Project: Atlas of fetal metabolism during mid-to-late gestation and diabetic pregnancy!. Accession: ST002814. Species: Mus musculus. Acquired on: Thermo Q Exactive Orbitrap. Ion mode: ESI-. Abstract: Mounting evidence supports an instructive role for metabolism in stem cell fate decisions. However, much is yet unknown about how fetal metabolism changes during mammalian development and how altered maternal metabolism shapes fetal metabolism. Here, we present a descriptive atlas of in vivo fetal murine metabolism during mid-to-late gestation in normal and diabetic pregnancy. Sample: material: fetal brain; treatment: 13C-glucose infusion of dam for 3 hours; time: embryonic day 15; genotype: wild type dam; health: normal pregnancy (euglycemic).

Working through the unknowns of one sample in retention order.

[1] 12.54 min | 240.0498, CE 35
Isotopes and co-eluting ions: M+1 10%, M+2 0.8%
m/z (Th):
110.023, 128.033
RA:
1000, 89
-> C10H10NO6-; most likely C10H11NO6 as [M-H]-. No structure assigned. A better scan would help confirm this.

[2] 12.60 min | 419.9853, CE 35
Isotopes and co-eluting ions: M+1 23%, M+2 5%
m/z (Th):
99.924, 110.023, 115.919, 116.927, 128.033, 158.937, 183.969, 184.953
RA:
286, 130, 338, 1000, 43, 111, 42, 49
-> Likely inorganic or metal-containing ion.

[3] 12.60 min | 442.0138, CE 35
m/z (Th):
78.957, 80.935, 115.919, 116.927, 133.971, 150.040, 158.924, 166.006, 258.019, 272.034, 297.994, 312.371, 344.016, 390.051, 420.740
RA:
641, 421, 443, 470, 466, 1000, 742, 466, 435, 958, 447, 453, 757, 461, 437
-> [M-H]- of C10H15N5O11P2; a weak lead is Guanosine diphosphate, Nc1nc(=O)c2ncn(C3OC(COP(=O)(O)OP(=O)(O)O)C(O)C3O)c2[nH]1 or something close to it.

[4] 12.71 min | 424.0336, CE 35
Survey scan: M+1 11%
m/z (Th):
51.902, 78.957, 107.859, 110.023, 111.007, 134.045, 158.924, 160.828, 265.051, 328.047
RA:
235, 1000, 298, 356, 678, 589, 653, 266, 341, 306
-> Likely inorganic or metal-containing ion. A better scan would help confirm this.

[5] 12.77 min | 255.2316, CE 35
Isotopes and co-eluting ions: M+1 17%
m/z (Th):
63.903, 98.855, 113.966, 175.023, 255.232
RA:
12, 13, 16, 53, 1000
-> Ion formula probably C16H31O2-.

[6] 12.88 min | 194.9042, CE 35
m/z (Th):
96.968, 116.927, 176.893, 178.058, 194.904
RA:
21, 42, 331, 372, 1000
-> Likely inorganic or metal-containing ion. A better scan would help confirm this.

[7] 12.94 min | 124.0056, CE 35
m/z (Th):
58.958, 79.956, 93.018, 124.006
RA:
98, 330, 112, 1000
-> Likely inorganic or metal-containing ion. A better scan would help confirm this. The spectrum may be mixed.

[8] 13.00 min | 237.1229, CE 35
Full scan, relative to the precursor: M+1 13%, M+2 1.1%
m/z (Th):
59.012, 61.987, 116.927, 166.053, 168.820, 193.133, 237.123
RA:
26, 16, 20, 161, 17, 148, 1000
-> Ion formula probably C12H17N2O3-. A better scan would help confirm this.

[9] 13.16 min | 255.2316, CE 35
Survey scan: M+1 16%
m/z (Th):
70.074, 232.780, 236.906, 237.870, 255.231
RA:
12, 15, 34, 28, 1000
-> Ion formula probably C16H31O2-.

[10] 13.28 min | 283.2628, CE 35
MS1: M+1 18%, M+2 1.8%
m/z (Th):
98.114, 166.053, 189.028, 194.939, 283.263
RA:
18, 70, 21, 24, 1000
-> Ion formula probably C18H35O2-.

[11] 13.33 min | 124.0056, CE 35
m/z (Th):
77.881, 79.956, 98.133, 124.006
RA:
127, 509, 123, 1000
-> Likely inorganic or metal-containing ion.

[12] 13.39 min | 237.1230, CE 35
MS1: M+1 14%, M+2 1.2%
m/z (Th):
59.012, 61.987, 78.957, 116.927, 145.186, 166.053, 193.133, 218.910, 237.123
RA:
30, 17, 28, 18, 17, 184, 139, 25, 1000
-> Ion formula probably C12H17N2O3-. A better scan would help confirm this.

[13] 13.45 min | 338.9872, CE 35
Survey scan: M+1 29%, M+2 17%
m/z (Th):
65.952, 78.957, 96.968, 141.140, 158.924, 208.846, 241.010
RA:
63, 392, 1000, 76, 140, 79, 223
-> Losses from the precursor: H3PO4 to 241.010, C6H12O6 to 158.924.

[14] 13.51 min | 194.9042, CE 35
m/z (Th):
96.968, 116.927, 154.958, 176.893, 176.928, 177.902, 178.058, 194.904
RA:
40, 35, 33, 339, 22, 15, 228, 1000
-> Likely inorganic or metal-containing ion.

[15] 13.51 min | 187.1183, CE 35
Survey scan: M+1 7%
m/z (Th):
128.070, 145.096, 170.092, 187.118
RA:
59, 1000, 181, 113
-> Tentatively Homoarginine, N=C(N)NCCCCC(N)C(=O)O (C7H16N4O2, [M-H]-). Much of the strong signal is not assigned to this ion.

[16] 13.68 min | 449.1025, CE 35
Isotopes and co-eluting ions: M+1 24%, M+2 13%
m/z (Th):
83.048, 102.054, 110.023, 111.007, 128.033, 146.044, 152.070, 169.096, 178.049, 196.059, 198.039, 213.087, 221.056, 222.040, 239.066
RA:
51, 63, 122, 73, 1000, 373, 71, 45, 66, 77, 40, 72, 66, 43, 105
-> Ion formula probably C16H21N2O13-.
